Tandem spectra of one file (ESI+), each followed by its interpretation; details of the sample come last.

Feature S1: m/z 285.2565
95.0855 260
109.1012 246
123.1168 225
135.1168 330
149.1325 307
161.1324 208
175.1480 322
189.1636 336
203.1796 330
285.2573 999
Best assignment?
Fragment formulas: 203.1796 C15H23+, 189.1636 C14H21+, 175.1480 C13H19+, 149.1325 C11H17+, 135.1168 C10H15+, 95.0855 C7H11+. Tentatively pregnanediol, CC(O)C1CCC2C3CCC4CC(O)CCC4(C)C3CCC12C (C21H36O2, [M+H-2H2O]+). Elutes at 413 s.
Candidates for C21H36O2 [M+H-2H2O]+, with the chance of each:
  pregnanediol, CC(O)C1CCC2C3CCC4CC(O)CCC4(C)C3CCC12C (0.52)
  something else (0.48)

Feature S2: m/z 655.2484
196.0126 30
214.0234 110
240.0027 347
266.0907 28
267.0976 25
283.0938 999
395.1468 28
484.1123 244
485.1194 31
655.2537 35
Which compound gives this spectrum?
Ion C36H40NaO10+, likely [M+Na]+ of C36H40O10; structure open. Elutes at 414 s.
Candidates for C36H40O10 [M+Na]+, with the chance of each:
  COc1ccc2ccc(=O)oc2c1CC1OC2(C=Cc3c(cc4occc4c3OCC=C(C)CCC(O)C(C)(C)O)O2)OC1(C)C (in silico) (0.15)
  something else (0.85)

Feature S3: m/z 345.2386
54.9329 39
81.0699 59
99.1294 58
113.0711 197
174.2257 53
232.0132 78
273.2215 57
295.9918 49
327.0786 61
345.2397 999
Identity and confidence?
Best ion formula, uncertain: C20H34NaO3+. This ion alone may not settle the call. Elutes at 419 s.

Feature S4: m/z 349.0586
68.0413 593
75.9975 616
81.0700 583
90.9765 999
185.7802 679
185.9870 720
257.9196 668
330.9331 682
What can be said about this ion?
Likely inorganic or metal-containing ion. Elutes at 419 s.

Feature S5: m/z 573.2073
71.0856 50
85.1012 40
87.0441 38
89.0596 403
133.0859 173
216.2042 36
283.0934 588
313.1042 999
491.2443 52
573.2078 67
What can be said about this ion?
Tentative formulas, best first: C31H34NaO9+ 0.67. If right, neutral C31H34O9, [M+Na]+. If C31H34NaO9+: peaks explained: 313.1042 C16H18NaO5+, 283.0934 C15H16NaO4+, 71.0856 C5H11+. Elutes at 444 s.

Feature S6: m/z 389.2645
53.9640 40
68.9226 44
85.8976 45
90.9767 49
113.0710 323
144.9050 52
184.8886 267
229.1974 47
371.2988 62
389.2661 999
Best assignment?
Ion formula C22H38NaO4+; adduct and structure open. This ion alone may not settle the call. Elutes at 448 s.

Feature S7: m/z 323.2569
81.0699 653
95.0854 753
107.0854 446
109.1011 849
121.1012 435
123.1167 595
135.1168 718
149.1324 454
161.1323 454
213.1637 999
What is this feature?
Ion formula C20H35O3+; adduct and structure open. A better scan would help confirm this. Elutes at 459 s.

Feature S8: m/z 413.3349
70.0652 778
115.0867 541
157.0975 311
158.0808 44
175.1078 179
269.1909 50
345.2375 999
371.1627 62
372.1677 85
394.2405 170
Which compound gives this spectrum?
Fragments: 175.1078 C7H15N2O3+, 157.0975 C7H13N2O2+, 115.0867 C5H11N2O+, 70.0652 C4H8N+. Ion C23H45N2O4+, likely [M+H]+ of C23H44N2O4; structure open. Likely class: Carboxylic acids and derivatives. Elutes at 463 s.

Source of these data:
Organism or sample type: Pan troglodytes
MS platform: Q Exactive
Preparation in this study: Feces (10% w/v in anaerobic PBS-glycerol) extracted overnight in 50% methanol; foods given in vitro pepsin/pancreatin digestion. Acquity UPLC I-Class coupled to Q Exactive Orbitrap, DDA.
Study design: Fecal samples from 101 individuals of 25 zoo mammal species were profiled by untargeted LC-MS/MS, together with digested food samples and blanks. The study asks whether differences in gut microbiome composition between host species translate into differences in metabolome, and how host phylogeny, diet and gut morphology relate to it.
Material: feces
Method: LC-MS/MS, Q Exactive, DDA
Extract: 50% methanol
Dataset: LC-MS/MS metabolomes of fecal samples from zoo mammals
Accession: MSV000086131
